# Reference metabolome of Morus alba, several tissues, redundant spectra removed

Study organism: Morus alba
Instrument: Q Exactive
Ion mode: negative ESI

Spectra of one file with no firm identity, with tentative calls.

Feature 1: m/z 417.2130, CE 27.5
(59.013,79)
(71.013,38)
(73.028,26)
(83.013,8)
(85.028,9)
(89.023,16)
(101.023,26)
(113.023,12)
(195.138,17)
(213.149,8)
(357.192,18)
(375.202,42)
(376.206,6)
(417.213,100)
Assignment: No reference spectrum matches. No confident formula. Losses from the precursor: C2H2O to 375.202, C2H4O2 to 357.192.

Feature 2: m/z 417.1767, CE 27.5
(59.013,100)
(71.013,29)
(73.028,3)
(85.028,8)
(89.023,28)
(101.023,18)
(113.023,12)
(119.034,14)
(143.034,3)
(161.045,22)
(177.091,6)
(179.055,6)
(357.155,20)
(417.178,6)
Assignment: Tentative composition C19H29O10-. The call may need more than this one scan.

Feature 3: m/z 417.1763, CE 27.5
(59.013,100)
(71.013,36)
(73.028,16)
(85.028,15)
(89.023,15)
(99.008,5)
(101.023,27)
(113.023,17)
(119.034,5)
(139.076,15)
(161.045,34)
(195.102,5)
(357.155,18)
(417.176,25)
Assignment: Tentative composition C19H29O10-. The call may need more than this one scan.

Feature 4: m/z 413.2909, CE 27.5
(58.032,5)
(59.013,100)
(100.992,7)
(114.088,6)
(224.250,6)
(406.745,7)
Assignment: Likely formula C23H42O6 ([M-H]-, ion C23H41O6-).

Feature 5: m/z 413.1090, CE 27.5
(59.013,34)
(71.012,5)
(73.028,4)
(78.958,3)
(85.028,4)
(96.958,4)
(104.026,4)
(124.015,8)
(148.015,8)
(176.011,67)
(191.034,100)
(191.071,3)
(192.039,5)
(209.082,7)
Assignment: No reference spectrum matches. Formula candidates: C20H18FN4O3S- 0.87. Top candidate: [M-H]- of C20H19FN4O3S. If C20H18FN4O3S-: assigned ions: 209.082 C12H14FS-, 191.034 C11H8FS-, 124.015 C4H2N3O2-.

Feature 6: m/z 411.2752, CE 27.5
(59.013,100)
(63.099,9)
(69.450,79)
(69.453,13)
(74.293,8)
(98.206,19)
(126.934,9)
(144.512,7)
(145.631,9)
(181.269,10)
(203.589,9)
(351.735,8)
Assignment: Likely formula C23H40O6 ([M-H]-, ion C23H39O6-). Much of the strong signal is not assigned to this ion.

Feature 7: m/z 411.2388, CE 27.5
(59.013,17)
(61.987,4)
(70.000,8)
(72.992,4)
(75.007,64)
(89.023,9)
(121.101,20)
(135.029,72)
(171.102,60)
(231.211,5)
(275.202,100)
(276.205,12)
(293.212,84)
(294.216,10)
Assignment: Tentative composition C22H35O7-. The call may need more than this one scan.
Assigned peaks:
- 293.212 C18H29O3- (loss of C4H6O4)
- 275.202 C18H27O2- (loss of C4H8O5)
- 171.102 C9H15O3-

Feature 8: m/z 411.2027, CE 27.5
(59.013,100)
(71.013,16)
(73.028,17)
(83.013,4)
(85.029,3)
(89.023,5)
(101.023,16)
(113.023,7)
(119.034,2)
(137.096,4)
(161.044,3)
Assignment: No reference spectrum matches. Formula candidates: C22H27N4O4- 0.08.
